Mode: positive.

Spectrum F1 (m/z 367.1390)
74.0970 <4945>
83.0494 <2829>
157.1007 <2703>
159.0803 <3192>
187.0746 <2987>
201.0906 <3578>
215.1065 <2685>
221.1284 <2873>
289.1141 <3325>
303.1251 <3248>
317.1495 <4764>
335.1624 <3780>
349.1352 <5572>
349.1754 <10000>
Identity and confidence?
Tentative composition C18H23O8+. Retention time: 2.6 min.

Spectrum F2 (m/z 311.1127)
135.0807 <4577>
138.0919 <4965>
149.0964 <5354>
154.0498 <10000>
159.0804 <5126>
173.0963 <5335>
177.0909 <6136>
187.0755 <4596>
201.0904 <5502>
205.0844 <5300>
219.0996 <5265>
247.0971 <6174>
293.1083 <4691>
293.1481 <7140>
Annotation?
Likely formula C15H18O7 ([M+H]+, ion C15H19O7+). Retention time: 2.7 min.
Peak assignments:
- m/z 247.0971 C14H15O4+ (CH2O2 + H2O lost)
- m/z 187.0755 C12H11O2+
- m/z 177.0909 C11H13O2+
- m/z 173.0963 C12H13O+
- m/z 159.0804 C11H11O+
- m/z 149.0964 C10H13O+
- m/z 135.0807 C9H11O+

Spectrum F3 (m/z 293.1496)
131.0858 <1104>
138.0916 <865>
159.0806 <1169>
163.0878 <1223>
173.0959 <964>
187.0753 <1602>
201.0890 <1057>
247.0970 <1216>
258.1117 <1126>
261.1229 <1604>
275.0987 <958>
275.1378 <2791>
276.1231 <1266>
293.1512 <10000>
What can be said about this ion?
Tentative composition C15H21N2O4+. Retention time: 2.7 min.
Peak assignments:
- m/z 293.1512 C15H21N2O4+ precursor
- m/z 276.1231 C15H18NO4+ (NH3 lost)
- m/z 247.0970 C14H15O4+ (CH6N2 lost)
- m/z 187.0753 C12H11O2+
- m/z 173.0959 C12H13O+
- m/z 163.0878 C9H11N2O+
- m/z 159.0806 C11H11O+
- m/z 138.0916 C8H12NO+
- m/z 131.0858 C10H11+

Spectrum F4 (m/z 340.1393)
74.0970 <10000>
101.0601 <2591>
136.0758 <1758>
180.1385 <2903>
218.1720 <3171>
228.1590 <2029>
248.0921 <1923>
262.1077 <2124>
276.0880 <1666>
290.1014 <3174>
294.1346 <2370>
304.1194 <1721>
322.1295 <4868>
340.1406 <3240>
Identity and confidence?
Likely formula C16H21NO7 ([M+H]+, ion C16H22NO7+). Retention time: 2.7 min.
Peak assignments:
- m/z 340.1406 C16H22NO7+ precursor
- m/z 322.1295 C16H20NO6+ (H2O lost)
- m/z 304.1194 C16H18NO5+ (2 H2O lost)
- m/z 294.1346 C15H20NO5+ (CH2O2 lost)
- m/z 276.0880 C14H14NO5+ (C2H8O2 lost)
- m/z 262.1077 C14H16NO4+ (C2H6O3 lost)
- m/z 248.0921 C13H14NO4+ (C3H8O3 lost)
- m/z 180.1385 C11H18NO+
- m/z 136.0758 C8H10NO+
- m/z 101.0601 C5H9O2+
- m/z 74.0970 C4H12N+

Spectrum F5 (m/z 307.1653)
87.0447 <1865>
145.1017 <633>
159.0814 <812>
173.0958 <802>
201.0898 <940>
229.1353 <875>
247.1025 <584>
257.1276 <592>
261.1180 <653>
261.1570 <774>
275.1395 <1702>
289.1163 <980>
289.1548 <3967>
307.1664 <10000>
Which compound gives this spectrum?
Likely formula C16H22N2O4 ([M+H]+, ion C16H23N2O4+). Retention time: 2.7 min.
Peak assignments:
- m/z 307.1664 C16H23N2O4+ precursor
- m/z 289.1548 C16H21N2O3+ (H2O lost)
- m/z 275.1395 C15H19N2O3+ (CH4O lost)
- m/z 173.0958 C12H13O+
- m/z 159.0814 C11H11O+
- m/z 145.1017 C11H13+
- m/z 87.0447 C4H7O2+

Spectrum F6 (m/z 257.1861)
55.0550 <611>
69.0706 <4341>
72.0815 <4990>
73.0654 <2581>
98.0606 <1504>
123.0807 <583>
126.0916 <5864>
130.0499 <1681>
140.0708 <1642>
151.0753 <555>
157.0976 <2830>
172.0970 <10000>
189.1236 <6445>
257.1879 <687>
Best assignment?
Likely formula C13H24N2O3 ([M+H]+, ion C13H25N2O3+). Retention time: 2.7 min.
Peak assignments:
- m/z 257.1879 C13H25N2O3+ precursor
- m/z 189.1236 C8H17N2O3+ (C5H8 lost)
- m/z 172.0970 C8H14NO3+ (C5H11N lost)
- m/z 157.0976 C7H13N2O2+
- m/z 140.0708 C7H10NO2+
- m/z 130.0499 C5H8NO3+
- m/z 126.0916 C7H12NO+
- m/z 123.0807 C8H11O+
- m/z 98.0606 C5H8NO+
- m/z 73.0654 C4H9O+
- m/z 72.0815 C4H10N+
- m/z 69.0706 C5H9+
- m/z 55.0550 C4H7+

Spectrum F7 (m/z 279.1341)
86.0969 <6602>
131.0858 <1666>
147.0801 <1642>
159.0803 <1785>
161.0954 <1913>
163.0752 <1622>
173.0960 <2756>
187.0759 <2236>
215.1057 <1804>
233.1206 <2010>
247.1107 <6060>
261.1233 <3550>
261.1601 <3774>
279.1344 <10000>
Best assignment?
Tentative composition C14H19N2O4+. A better scan would help confirm this. Retention time: 2.7 min.
Peak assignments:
- m/z 279.1344 C14H19N2O4+ precursor
- m/z 261.1233 C14H17N2O3+ (H2O lost)
- m/z 187.0759 C12H11O2+ (C2H8N2O2 lost)
- m/z 173.0960 C12H13O+
- m/z 163.0752 C10H11O2+
- m/z 159.0803 C11H11O+
- m/z 147.0801 C10H11O+
- m/z 131.0858 C10H11+
- m/z 86.0969 C5H12N+

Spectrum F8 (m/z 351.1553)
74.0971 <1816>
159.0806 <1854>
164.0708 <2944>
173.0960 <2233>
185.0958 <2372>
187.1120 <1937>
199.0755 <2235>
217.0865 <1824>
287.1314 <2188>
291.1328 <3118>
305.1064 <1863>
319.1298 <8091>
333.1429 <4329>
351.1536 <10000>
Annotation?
Precursor loses CH4O to 319.1298. Small ions: 159.0806 C11H11O+, 74.0971 C4H12N+. No confident formula. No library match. Retention time: 2.7 min.

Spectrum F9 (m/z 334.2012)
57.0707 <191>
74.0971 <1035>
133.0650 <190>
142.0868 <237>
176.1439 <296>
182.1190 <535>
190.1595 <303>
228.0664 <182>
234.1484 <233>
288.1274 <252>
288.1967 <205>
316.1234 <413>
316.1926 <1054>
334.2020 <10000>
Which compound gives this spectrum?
Likely formula C19H27NO4 ([M+H]+, ion C19H28NO4+). Retention time: 2.7 min.
Peak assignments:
- m/z 334.2020 C19H28NO4+ precursor
- m/z 316.1926 C19H26NO3+ (H2O lost)
- m/z 288.1967 C18H26NO2+ (CH2O2 lost)
- m/z 190.1595 C13H20N+
- m/z 182.1190 C10H16NO2+
- m/z 176.1439 C12H18N+
- m/z 142.0868 C7H12NO2+
- m/z 133.0650 C9H9O+
- m/z 74.0971 C4H12N+
- m/z 57.0707 C4H9+
Possible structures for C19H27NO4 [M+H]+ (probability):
- Drotebanol, COc1ccc2c(c1OC)C13CCN(C)C(C2)C1(O)CCC(O)C3 (0.12)
- something else (0.88)

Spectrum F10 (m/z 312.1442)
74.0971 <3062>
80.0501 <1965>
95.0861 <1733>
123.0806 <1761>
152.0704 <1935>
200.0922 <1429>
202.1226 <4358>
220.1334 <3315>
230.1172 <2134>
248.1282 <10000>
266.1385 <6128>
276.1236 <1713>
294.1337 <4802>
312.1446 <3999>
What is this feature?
Likely Domoic acid, CC(=CC=CC(C)C(=O)O)C1CNC(C(=O)O)C1CC(=O)O (C15H21NO6, [M+H]+). Retention time: 2.7 min.
Peak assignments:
- m/z 312.1446 C15H22NO6+ precursor
- m/z 294.1337 C15H20NO5+ (H2O lost)
- m/z 276.1236 C15H18NO4+ (2 H2O lost)
- m/z 266.1385 C14H20NO4+ (CH2O2 lost)
- m/z 248.1282 C14H18NO3+ (CH2O2 + H2O lost)
- m/z 220.1334 C13H18NO2+ (C2H4O4 lost)
- m/z 202.1226 C13H16NO+
- m/z 200.0922 C9H14NO4+
- m/z 152.0704 C8H10NO2+
- m/z 123.0806 C8H11O+
- m/z 95.0861 C7H11+
- m/z 80.0501 C5H6N+
- m/z 74.0971 C4H12N+
Possible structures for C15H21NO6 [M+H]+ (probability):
- Domoic acid, CC(=CC=CC(C)C(=O)O)C1CNC(C(=O)O)C1CC(=O)O (0.75)
- something else (0.25)

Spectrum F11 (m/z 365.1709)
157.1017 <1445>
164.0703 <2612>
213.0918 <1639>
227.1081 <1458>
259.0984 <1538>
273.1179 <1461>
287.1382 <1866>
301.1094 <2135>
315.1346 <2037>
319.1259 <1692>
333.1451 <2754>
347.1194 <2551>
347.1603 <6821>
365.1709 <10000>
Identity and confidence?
Likely formula C18H24N2O6 ([M+H]+, ion C18H25N2O6+). A better scan would help confirm this. Retention time: 2.8 min.
Peak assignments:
- m/z 365.1709 C18H25N2O6+ precursor
- m/z 347.1603 C18H23N2O5+ (H2O lost)
- m/z 333.1451 C17H21N2O5+ (CH4O lost)
- m/z 315.1346 C17H19N2O4+ (CH6O2 lost)
- m/z 287.1382 C13H21NO6+•
- m/z 227.1081 C15H15O2+
- m/z 213.0918 C14H13O2+
- m/z 164.0703 C9H10NO2+
- m/z 157.1017 C12H13+

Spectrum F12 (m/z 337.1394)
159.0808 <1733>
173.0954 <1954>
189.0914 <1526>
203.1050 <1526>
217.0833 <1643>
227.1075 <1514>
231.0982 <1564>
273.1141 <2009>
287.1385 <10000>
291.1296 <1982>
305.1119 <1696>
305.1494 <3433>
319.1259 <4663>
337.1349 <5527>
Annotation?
No confident formula. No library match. Retention time: 2.8 min.

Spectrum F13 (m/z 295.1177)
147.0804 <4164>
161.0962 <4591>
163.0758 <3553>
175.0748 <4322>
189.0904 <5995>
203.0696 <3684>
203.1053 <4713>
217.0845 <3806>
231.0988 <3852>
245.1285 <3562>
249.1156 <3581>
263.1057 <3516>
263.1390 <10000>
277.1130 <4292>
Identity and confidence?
Precursor loses C5H8O4 to 163.0758. Small ions: 161.0962 C11H13O+. No confident formula. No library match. Retention time: 2.8 min.

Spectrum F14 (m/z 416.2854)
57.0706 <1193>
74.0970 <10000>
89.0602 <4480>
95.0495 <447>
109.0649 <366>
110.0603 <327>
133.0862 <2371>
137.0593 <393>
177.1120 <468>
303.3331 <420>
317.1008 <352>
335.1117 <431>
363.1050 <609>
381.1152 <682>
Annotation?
Tentative composition C18H42NO9+. Retention time: 2.9 min.
Peak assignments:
- m/z 177.1120 C8H17O4+
- m/z 133.0862 C6H13O3+
- m/z 95.0495 C6H7O+
- m/z 89.0602 C4H9O2+
- m/z 57.0706 C4H9+

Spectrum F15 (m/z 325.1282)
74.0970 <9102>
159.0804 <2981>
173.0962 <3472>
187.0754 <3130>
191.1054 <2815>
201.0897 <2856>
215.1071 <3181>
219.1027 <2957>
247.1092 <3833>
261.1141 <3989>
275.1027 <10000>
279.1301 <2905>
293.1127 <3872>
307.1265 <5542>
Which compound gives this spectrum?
Precursor loses CH2O2 + H2O to 261.1141. Small ions: 173.0962 C12H13O+, 74.0970 C4H12N+. No confident formula. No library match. Retention time: 2.9 min.

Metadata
Source given for the study: environmental samples
Instrument: Q Exactive HF
Study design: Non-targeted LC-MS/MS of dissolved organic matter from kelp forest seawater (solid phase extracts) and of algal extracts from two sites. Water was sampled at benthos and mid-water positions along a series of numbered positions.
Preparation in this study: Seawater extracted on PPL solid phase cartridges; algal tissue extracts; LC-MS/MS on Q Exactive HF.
Extract: PPL solid phase extraction
Material: seawater dissolved organic matter
Setting: kelp forest site 1
Water position: Benthos
Study: Non-targeted Metabolomics from Kelp Forest Dissolved Organic Matter
